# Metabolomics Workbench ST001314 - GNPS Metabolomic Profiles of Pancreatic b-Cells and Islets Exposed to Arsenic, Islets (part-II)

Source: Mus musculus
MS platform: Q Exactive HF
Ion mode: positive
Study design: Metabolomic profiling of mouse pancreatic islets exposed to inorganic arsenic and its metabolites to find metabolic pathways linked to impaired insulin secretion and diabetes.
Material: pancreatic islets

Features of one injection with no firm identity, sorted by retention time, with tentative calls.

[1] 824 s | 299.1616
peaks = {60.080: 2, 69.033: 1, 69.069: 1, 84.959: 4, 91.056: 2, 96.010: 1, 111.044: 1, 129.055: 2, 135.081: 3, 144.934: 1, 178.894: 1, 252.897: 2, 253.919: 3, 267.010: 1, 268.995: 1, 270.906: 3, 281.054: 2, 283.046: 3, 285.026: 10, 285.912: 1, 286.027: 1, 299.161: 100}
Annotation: The ion is C17H24NaO3+. This ion alone may not settle the call.

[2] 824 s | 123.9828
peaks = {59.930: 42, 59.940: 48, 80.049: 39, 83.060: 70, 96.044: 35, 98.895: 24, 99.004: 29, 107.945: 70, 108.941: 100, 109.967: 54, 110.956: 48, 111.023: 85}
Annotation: Unknown.

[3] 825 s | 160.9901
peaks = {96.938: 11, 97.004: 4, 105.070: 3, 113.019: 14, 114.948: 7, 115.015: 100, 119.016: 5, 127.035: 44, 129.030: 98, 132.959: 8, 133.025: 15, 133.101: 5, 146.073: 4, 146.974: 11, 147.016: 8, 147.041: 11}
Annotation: Likely magnesium adduct ion: MgC7H5OS+.
